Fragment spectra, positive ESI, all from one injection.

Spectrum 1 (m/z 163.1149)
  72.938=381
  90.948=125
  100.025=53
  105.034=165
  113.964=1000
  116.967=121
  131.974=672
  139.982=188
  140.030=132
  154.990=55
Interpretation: Best ion formula, uncertain: C8H19OS+. This spectrum alone may not be enough to confirm it. Some main peaks are unassigned, so the spectrum may be mixed. RT 4.2 min.

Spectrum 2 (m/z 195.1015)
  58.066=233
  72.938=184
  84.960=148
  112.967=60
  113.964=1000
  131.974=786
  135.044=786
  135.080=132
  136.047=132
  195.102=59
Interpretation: Ion C11H15O3+, likely [M+H]+ of C11H14O3; structure open. Some main peaks are unassigned, so the spectrum may be mixed. RT 4.1 min.

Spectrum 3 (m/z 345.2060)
  121.065=185 <C8H9O+>
  131.085=60 <C10H11+>
  147.080=81 <C10H11O+>
  163.112=80 <C11H15O+>
  173.096=80 <C12H13O+>
  176.785=59
  195.117=70 <C15H15+>
  301.179=133 <C19H25O3+ (C2H4O lost)>
  327.194=99
  345.206=1000 <precursor>
Interpretation: Ion C21H29O4+, likely [M+H]+ of C21H28O4; structure open. Likely class: Steroids and steroid derivatives. (p = 0.70). RT 4.2 min.
Chance of each structure for C21H28O4 [M+H]+: CC(=O)C1CC(O)C2C3CCC4=CC(=O)CCC4(C)C3C(=O)CC12C, p=16% | 21-hydroxypregn-4-ene-3,11,20-trione, CC12CCC(=O)C=C1CCC1C2C(=O)CC2(C)C(C(=O)CO)CCC12, p=15% | CC(=O)C1(O)CCC2C3CC=C4CC(=O)CCC4(C)C3C(=O)CC21C (in silico), p=7% | Anecortave, CC12CCC(=O)C=C1CCC1C2=CCC2(C)C1CCC2(O)C(=O)CO, p=6% | something else, p=56%

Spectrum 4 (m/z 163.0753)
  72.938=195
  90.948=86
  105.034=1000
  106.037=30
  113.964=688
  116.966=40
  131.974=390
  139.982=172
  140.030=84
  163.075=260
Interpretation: Composition C10H11O2+; not identified further. Some main peaks are unassigned, so the spectrum may be mixed. RT 4.2 min.

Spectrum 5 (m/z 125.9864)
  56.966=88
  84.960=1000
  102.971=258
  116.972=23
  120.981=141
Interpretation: Likely calcium adduct ion: CaC3H4NO2+. (p = 0.65). RT 4.1 min.

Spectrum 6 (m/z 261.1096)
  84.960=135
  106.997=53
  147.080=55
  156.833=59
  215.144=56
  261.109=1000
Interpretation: Best ion formula, uncertain: C13H18NaO4+. Another ion of the same compound would help confirm this. RT 4.2 min.

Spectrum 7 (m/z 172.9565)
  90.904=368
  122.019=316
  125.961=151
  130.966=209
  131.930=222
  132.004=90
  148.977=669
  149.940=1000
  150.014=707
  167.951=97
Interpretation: Likely inorganic or metal-containing ion. (p = 0.80). RT 4.2 min.

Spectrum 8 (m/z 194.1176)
  58.066=196 <C3H8N+>
  84.960=53
  107.050=25 <C7H7O+ (C4H9NO lost)>
  111.969=20
  129.979=21
  135.044=582 <C8H7O2+ (C3H9N lost)>
  135.080=180 <C9H11O+ (C2H5NO lost)>
  148.977=21
  149.096=53 <C10H13O+ (CH3NO lost)>
  194.118=1000 <precursor>
Interpretation: Tentatively (4-carboxyphenyl)methyl-trimethylazanium, C[N+](C)(C)Cc1ccc(C(=O)O)cc1 (C11H16NO2, [M]+). (p = 0.55). RT 4.1 min.
Chance of each structure for C11H16NO2 [M]+: (4-carboxyphenyl)methyl-trimethylazanium, C[N+](C)(C)Cc1ccc(C(=O)O)cc1, p=55% | (3-carboxyphenyl)methyl-trimethylazanium, C[N+](C)(C)Cc1cccc(C(=O)O)c1, p=6% | something else, p=39%

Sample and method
Sample origin: Rattus norvegicus
Mass spectrometer: Q Exactive
Strain: Sprague Dawley
Extract: methanol-water methanol-water (4:1)
Material: blood plasma
Method: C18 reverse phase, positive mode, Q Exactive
Latitude and longitude as deposited: 42.06 N, 87.67 W
Sleep: ad libitum
Time: time point 4
Treatment: control diet
Dataset: ONR Primary - Stool and Plasma
Tags: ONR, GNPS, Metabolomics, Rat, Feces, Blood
